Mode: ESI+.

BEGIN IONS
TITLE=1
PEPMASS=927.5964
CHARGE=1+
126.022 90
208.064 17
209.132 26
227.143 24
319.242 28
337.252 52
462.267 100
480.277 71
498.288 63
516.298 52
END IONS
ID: No formula scored well. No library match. Observed at 5.8 min.

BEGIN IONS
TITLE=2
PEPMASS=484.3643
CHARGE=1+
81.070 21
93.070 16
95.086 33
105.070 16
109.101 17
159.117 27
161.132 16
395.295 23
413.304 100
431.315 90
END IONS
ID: Ion C27H50NO6+, likely [M+NH4]+ of C27H46O6; structure open. Likely class: Steroids and steroid derivatives. Observed at 5.7 min.
Annotated peaks: 431.315 C27H43O4+ (2 H2O + NH3 lost); 413.304 C27H41O3+ (H9NO3 lost); 395.295 C27H39O2+ (H11NO4 lost); 161.132 C12H17+; 159.117 C12H15+; 109.101 C8H13+; 105.070 C8H9+; 95.086 C7H11+; 93.070 C7H9+; 81.070 C6H9+
Possible structures for C27H46O6 [M+NH4]+ (probability): CC(CCC(O)C(C)C(=O)O)C1CCC2C3C(O)CC4CC(O)CCC4(C)C3CC(O)C12C 0.16; CC(CCCC(CO)C(=O)O)C1CCC2C3C(O)CC4CC(O)CCC4(C)C3CC(O)C12C 0.15; CC(CC(O)CC(C)C1CCC2C3C(O)CC4CC(O)CCC4(C)C3CC(O)C12C)C(=O)O 0.09; CC(CCCC(C)C1CCC2C3C(O)C(O)C4CC(O)CCC4(C)C3CC(O)C12C)C(=O)O 0.04; CC(CCC(O)C(C)C1CCC2C3C(O)CC4CC(O)CCC4(C)C3CC(O)C12C)C(=O)O 0.03; other 0.53

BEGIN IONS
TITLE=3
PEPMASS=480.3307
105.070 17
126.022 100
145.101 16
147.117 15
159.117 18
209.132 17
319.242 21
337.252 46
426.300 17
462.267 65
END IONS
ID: Tentative composition C27H46NO6+. Likely class: Steroids and steroid derivatives. Observed at 5.8 min.
Annotated peaks: 426.300 C27H40NO3+ (3 H2O lost); 337.252 C24H33O+; 319.242 C24H31+; 209.132 C16H17+; 159.117 C12H15+; 147.117 C11H15+; 145.101 C11H13+; 105.070 C8H9+

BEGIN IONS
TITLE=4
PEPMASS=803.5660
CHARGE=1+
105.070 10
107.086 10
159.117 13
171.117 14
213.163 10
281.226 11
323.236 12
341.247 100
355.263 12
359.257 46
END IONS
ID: Fragments with one fitting formula: 171.117 C13H15+, 159.117 C12H15+, 107.086 C8H11+, 105.070 C8H9+. No formula scored well. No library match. Observed at 5.8 min.

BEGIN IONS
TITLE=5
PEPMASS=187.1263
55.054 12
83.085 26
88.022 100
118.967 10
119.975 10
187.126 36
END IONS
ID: Likely 3-cyclohexyl-1,1-dimethylthiourea, CN(C)C(=S)NC1CCCCC1 (C9H18N2S, [M+H]+). Likely class: Thioureas. Observed at 5.5 min.
Annotated peaks: 187.126 precursor; 88.022 C3H6NS+ (C6H13N lost); 83.085 C6H11+ from *C1CCCCC1; 55.054 C4H7+
Possible structures for C9H18N2S [M+H]+ (probability): 3-cyclohexyl-1,1-dimethylthiourea, CN(C)C(=S)NC1CCCCC1 0.74; other 0.26

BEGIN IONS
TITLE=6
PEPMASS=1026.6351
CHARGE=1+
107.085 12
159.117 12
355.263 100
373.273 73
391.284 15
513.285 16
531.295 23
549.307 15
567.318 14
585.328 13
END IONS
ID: Fragments with one fitting formula: 159.117 C12H15+, 107.085 C8H11+. No formula scored well. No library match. Observed at 5.6 min.

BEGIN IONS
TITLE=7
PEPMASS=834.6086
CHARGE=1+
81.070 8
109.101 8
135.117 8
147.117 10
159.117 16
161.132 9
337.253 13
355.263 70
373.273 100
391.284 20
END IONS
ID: Tentatively cholic acid, CC(CCC(=O)O)C1CCC2C3C(O)CC4CC(O)CCC4(C)C3CC(O)C12C (C24H40O5, [2M+NH4]+). Likely class: Steroids and steroid derivatives. Another ion of the same compound would help confirm this. Observed at 5.7 min.
Annotated peaks: 391.284 C24H39O4+; 373.273 C24H37O3+; 355.263 C24H35O2+; 337.253 C24H33O+; 161.132 C12H17+; 159.117 C12H15+; 147.117 C11H15+; 135.117 C10H15+; 109.101 C8H13+; 81.070 C6H9+

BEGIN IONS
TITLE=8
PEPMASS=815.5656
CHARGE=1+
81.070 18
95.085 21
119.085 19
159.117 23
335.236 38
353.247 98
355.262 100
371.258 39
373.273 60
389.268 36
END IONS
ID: Tentative composition C48H79O10+. Another ion of the same compound would help confirm this. Observed at 5.8 min.
Annotated peaks: 389.268 C24H37O4+; 373.273 C24H37O3+; 371.258 C24H35O3+; 355.262 C24H35O2+; 353.247 C24H33O2+; 335.236 C24H31O+; 159.117 C12H15+; 119.085 C9H11+; 95.085 C7H11+; 81.070 C6H9+

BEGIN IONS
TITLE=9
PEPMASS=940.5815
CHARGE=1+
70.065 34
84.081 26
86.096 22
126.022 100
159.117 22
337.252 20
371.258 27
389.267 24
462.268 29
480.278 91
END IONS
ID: Fragments with one fitting formula: 159.117 C12H15+, 86.096 C5H12N+, 84.081 C5H10N+, 70.065 C4H8N+. Commonly read as 86.096 (leucine or isoleucine immonium), 84.081 (lysine or pipecolate immonium), 70.065 (proline immonium), though other structures fit. No formula scored well. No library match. Observed at 5.5 min.

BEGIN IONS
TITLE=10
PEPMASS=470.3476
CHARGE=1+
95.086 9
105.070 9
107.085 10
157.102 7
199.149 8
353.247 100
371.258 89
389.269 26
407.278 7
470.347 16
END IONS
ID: Ion C26H48NO6+, likely [M+NH4]+ of C26H44O6; structure open. Likely class: Steroids and steroid derivatives. Observed at 5.6 min.
Annotated peaks: 470.347 precursor; 407.278 C24H39O5+ (C2H9NO lost); 389.269 C24H37O4+ (C2H11NO2 lost); 371.258 C24H35O3+ (C2H13NO3 lost); 353.247 C24H33O2+; 199.149 C15H19+; 157.102 C12H13+; 107.085 C8H11+; 105.070 C8H9+; 95.086 C7H11+

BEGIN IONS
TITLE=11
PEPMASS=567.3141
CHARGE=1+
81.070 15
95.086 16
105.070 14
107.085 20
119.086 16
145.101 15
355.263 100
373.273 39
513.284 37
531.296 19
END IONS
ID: Tentative composition C30H47O10+. Another ion of the same compound would help confirm this. Observed at 5.6 min.
Annotated peaks: 531.296 C30H43O8+ (2 H2O lost); 513.284 C30H41O7+ (3 H2O lost); 373.273 C24H37O3+; 355.263 C24H35O2+; 145.101 C11H13+; 119.086 C9H11+; 107.085 C8H11+; 105.070 C8H9+; 95.086 C7H11+; 81.070 C6H9+

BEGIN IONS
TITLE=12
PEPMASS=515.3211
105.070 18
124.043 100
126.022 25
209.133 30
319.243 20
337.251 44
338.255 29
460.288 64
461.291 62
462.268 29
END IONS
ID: [M+H]+ of C27H47NO6S; a weak lead is CC(CCC(=O)NCCS(C)(=O)=O)C1CCC2C3C(O)CC4CC(O)CCC4(C)C3CC(O)C12C or something close to it. Likely class: Steroids and steroid derivatives. What was isolated is the M+1 isotope of that ion. Observed at 5.8 min.

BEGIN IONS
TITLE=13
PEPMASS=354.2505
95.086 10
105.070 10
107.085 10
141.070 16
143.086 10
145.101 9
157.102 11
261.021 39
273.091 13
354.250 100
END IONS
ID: Tentative composition C24H33O2+. What was isolated is the M+1 isotope of that ion. Observed at 5.6 min.

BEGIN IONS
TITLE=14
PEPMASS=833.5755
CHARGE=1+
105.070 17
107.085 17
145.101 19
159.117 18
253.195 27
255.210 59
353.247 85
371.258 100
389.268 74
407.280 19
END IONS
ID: Fragments with one fitting formula: 159.117 C12H15+, 145.101 C11H13+, 107.085 C8H11+, 105.070 C8H9+. No formula scored well. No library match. Observed at 5.6 min.

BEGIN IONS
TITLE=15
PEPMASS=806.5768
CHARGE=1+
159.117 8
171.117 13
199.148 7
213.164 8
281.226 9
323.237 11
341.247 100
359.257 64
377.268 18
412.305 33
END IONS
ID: Tentative composition C46H80NO10+. Another ion of the same compound would help confirm this. Observed at 5.8 min.
Annotated peaks: 412.305 C23H42NO5+; 377.268 C23H37O4+; 359.257 C23H35O3+; 341.247 C23H33O2+; 323.237 C23H31O+; 281.226 C21H29+; 213.164 C16H21+; 199.148 C15H19+; 171.117 C13H15+; 159.117 C12H15+

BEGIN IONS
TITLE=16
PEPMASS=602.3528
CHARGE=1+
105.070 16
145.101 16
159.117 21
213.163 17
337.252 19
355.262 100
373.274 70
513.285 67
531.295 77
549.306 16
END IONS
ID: Composition C30H52NO11+; not identified further. Likely class: Steroids and steroid derivatives. Observed at 5.8 min.
Annotated peaks: 549.306 C30H45O9+ (2 H2O + NH3 lost); 531.295 C30H43O8+ (H9NO3 lost); 513.285 C30H41O7+ (H11NO4 lost); 373.274 C24H37O3+; 213.163 C16H21+; 159.117 C12H15+; 145.101 C11H13+; 105.070 C8H9+

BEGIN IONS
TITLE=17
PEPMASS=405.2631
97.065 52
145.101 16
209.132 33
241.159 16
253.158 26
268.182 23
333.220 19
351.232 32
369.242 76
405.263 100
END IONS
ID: [M+H]+ of C24H36O5; a weak lead is 7alpha,12alpha-dihydroxy-3-oxochol-4-en-24-oate, CC(CCC(=O)O)C1CCC2C3C(O)CC4=CC(=O)CCC4(C)C3CC(O)C12C or something close to it. Likely class: Steroids and steroid derivatives. Observed at 5.6 min.
Annotated peaks: 405.263 precursor; 369.242 C24H33O3+ (2 H2O lost); 351.232 C24H31O2+ (3 H2O lost); 333.220 C24H29O+ (H8O4 lost); 268.182 C19H24O+•; 241.159 C17H21O+; 209.132 C16H17+; 145.101 C11H13+; 97.065 C6H9O+
Possible structures for C24H36O5 [M+H]+ (probability): 7alpha,12alpha-dihydroxy-3-oxochol-4-en-24-oate, CC(CCC(=O)O)C1CCC2C3C(O)CC4=CC(=O)CCC4(C)C3CC(O)C12C 0.36; 3alpha,12alpha-Dihydroxy-6-oxo-5beta-chol-7-en-24-oic Acid, CC(CCC(=O)O)C1CCC2C3=CC(=O)C4CC(O)CCC4(C)C3CC(O)C21C 0.12; other 0.52

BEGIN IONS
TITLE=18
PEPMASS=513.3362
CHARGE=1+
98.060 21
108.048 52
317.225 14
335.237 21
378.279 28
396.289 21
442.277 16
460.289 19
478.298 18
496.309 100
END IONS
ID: Likely CC(CCC(=O)NCCS(C)=O)C1CCC2C3C(=O)CC4CC(O)CCC4(C)C3CC(O)C12C (C27H45NO5S, [M+NH4]+). Likely class: Steroids and steroid derivatives. Observed at 5.5 min.
Annotated peaks: 496.309 C27H46NO5S+ (NH3 lost); 478.298 C27H44NO4S+ (H2O + NH3 lost); 460.289 C27H42NO3S+ (2 H2O + NH3 lost); 442.277 C27H40NO2S+ (H9NO3 lost); 396.289 C26H38NO2+; 378.279 C26H36NO+; 108.048 C3H10NOS+; 98.060 C5H8NO+
Possible structures for C27H45NO5S [M+NH4]+ (probability): CC(CCC(=O)NCCS(C)=O)C1CCC2C3C(=O)CC4CC(O)CCC4(C)C3CC(O)C12C 0.72; other 0.28

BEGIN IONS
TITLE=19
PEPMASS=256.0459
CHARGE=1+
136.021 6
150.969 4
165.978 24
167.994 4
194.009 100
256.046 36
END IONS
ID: Likely 2-[2-(1,3-benzothiazol-2-ylsulfanyl)ethoxy]ethanol, OCCOCCSc1nc2ccccc2s1 (C11H13NO2S2, [M+H]+). Likely class: Benzothiazoles. Observed at 5.6 min.
Annotated peaks: 256.046 precursor; 194.009 C9H8NS2+ from *CCSc1nc2ccccc2s1; 167.994 C7H6NS2+ from *Sc1nc2ccccc2s1; 165.978 C7H4NS2+ from *Sc1nc2ccccc2s1; 136.021 C7H6NS+ from *c1nc2ccccc2s1
Possible structures for C11H13NO2S2 [M+H]+ (probability): 2-[2-(1,3-benzothiazol-2-ylsulfanyl)ethoxy]ethanol, OCCOCCSc1nc2ccccc2s1 0.79; other 0.21

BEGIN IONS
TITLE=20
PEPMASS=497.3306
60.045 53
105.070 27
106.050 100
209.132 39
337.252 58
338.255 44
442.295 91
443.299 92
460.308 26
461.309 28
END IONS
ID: [M+H]+ of C27H45NO7; a weak lead is Ser-CA, CC(CCC(=O)NC(CO)C(=O)O)C1CCC2C3C(O)CC4CC(O)CCC4(C)C3CC(O)C12C or something close to it. What was isolated is the M+1 isotope of that ion. Observed at 5.5 min.

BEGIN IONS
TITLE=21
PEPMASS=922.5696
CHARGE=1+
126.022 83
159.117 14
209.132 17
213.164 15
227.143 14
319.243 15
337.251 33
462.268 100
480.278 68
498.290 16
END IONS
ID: Fragments with one fitting formula: 159.117 C12H15+. No formula scored well. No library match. Observed at 5.8 min.

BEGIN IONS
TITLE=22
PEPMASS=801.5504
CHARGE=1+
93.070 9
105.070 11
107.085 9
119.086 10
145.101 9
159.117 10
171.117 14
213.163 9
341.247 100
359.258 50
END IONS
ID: Fragments with one fitting formula: 171.117 C13H15+, 159.117 C12H15+, 145.101 C11H13+, 119.086 C9H11+, 107.085 C8H11+, 105.070 C8H9+, 93.070 C7H9+. No formula scored well. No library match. Observed at 5.8 min.

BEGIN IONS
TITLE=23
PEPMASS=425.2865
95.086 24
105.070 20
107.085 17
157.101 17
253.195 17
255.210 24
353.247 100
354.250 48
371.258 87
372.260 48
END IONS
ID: Tentative composition C22H42NaO6+. Another ion of the same compound would help confirm this. Observed at 5.7 min.
Annotated peaks: 255.210 C19H27+; 253.195 C19H25+; 157.101 C12H13+; 107.085 C8H11+; 105.070 C8H9+; 95.086 C7H11+

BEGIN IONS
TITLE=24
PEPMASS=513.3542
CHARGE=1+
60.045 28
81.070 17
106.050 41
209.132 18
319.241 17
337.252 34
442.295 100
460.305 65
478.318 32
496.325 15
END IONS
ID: Likely Ser-CA, CC(CCC(=O)NC(CO)C(=O)O)C1CCC2C3C(O)CC4CC(O)CCC4(C)C3CC(O)C12C (C27H45NO7, [M+NH4]+). Likely class: Steroids and steroid derivatives. Observed at 5.5 min.
Annotated peaks: 496.325 C27H46NO7+ (NH3 lost); 478.318 C27H44NO6+ (H2O + NH3 lost); 460.305 C27H42NO5+ (2 H2O + NH3 lost); 442.295 C27H40NO4+ (H9NO3 lost); 337.252 C24H33O+; 319.241 C24H31+; 209.132 C16H17+; 106.050 C3H8NO3+; 81.070 C6H9+; 60.045 C2H6NO+
Possible structures for C27H45NO7 [M+NH4]+ (probability): Ser-CA, CC(CCC(=O)NC(CO)C(=O)O)C1CCC2C3C(O)CC4CC(O)CCC4(C)C3CC(O)C12C 0.72; other 0.28

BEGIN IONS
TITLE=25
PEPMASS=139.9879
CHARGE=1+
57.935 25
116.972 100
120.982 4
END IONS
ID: Likely inorganic or metal-containing ion. Observed at 5.5 min.

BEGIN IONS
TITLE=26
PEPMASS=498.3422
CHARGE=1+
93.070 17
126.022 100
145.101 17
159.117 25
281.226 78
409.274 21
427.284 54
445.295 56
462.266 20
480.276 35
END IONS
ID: Tentative composition C27H48NO7+. Likely class: Steroids and steroid derivatives. Observed at 5.7 min.
Annotated peaks: 445.295 C27H41O5+ (2 H2O + NH3 lost); 427.284 C27H39O4+ (H9NO3 lost); 409.274 C27H37O3+ (H11NO4 lost); 159.117 C12H15+; 145.101 C11H13+; 93.070 C7H9+

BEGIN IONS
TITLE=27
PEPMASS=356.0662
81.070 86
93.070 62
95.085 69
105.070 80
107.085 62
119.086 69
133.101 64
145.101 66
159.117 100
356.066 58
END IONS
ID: Fragments with one fitting formula: 145.101 C11H13+, 133.101 C10H13+, 119.086 C9H11+, 107.085 C8H11+, 105.070 C8H9+, 95.085 C7H11+, 93.070 C7H9+, 81.070 C6H9+. No formula scored well. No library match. Observed at 5.7 min.

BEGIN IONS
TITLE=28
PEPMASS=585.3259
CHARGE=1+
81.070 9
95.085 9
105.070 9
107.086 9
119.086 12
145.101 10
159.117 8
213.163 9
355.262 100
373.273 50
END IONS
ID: [M+H]+ of C30H48O11; probably Cholic acid glucuronide, CC(CCC(=O)O)C1CCC2C3C(O)CC4CC(OC5OC(C(=O)O)C(O)C(O)C5O)CCC4(C)C3CC(O)C12C or a near isomer. Likely class: Steroids and steroid derivatives. Observed at 5.7 min.
Annotated peaks: 373.273 C24H37O3+; 355.262 C24H35O2+; 213.163 C16H21+; 159.117 C12H15+; 145.101 C11H13+; 119.086 C9H11+; 107.086 C8H11+; 105.070 C8H9+; 95.085 C7H11+; 81.070 C6H9+

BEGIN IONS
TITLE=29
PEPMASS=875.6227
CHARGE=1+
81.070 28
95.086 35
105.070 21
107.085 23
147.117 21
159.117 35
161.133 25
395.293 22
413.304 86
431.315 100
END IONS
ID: Fragments with one fitting formula: 161.133 C12H17+, 159.117 C12H15+, 147.117 C11H15+, 107.085 C8H11+, 105.070 C8H9+, 95.086 C7H11+, 81.070 C6H9+. No formula scored well. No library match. Observed at 5.7 min.

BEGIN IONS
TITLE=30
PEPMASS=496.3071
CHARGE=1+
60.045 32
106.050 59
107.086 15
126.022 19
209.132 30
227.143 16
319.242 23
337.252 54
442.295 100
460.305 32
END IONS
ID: Ion C27H46NO5S+, likely [M+H-H2O]+ of C27H47NO6S; structure open. Likely class: Steroids and steroid derivatives. This scan alone may not settle the call. Observed at 5.5 min.
Annotated peaks: 460.305 C27H42NO5+ (H4S lost); 442.295 C27H40NO4+ (H6OS lost); 337.252 C24H33O+; 319.242 C24H31+; 227.143 C16H19O+; 209.132 C16H17+; 126.022 C2H8NO3S+; 107.086 C8H11+; 106.050 C3H8NO3+; 60.045 C2H6NO+
Possible structures (probability): CC(CCC(=O)NCCS(C)(=O)=O)C1CCC2C3C(O)CC4CC(O)CCC4(C)C3CC(O)C12C as [M+H-H2O]+ 0.30; CC(CCC(=O)NCCS(C)(=O)=O)C1CCC2C3C(=O)CC4CC(O)CCC4(C)C3CCC12C as [M+H]+ 0.04; other 0.66

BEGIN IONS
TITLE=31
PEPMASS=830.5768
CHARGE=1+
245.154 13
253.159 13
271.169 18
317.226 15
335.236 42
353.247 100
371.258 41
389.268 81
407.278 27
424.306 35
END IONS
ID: [2M+NH4]+ of C24H38O5; probably 3-Dehydrocholic acid, CC(CCC(=O)O)C1CCC2C3C(O)CC4CC(=O)CCC4(C)C3CC(O)C12C or a near isomer. Likely class: Steroids and steroid derivatives. Another ion of the same compound would help confirm this. Observed at 5.8 min.
Annotated peaks: 424.306 C24H42NO5+; 407.278 C24H39O5+; 389.268 C24H37O4+; 371.258 C24H35O3+; 353.247 C24H33O2+; 335.236 C24H31O+; 317.226 C24H29+; 271.169 C18H23O2+; 253.159 C18H21O+; 245.154 C16H21O2+

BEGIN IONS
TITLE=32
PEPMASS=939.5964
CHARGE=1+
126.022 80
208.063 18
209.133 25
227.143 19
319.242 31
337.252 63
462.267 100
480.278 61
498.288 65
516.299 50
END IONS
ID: No formula scored well. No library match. Observed at 5.8 min.

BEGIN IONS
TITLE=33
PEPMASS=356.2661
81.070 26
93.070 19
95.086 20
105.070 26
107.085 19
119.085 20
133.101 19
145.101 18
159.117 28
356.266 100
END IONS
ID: Composition C24H35O2+; not identified further. What was isolated is the M+1 isotope of that ion. Observed at 5.7 min.

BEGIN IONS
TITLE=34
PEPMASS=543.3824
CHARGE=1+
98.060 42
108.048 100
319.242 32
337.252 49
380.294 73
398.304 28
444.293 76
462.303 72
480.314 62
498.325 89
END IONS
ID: Ion C29H55N2O5S+, likely [M+NH4]+ of C29H51NO5S; structure open. Likely class: Steroids and steroid derivatives. Observed at 5.6 min.
Annotated peaks: 498.325 C27H48NO5S+ (C2H7N lost); 480.314 C27H46NO4S+ (C2H9NO lost); 462.303 C27H44NO3S+ (C2H11NO2 lost); 444.293 C27H42NO2S+ (C2H13NO3 lost); 398.304 C26H40NO2+; 380.294 C26H38NO+; 337.252 C16H37N2O3S+; 319.242 C16H35N2O2S+; 108.048 C3H10NOS+; 98.060 C5H8NO+

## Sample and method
Sample origin: Mus musculus
Acquired on: Q Exactive
Extract: 70% methanol
Material: gallbladder
Project: BAAT knockout mouse metabolome
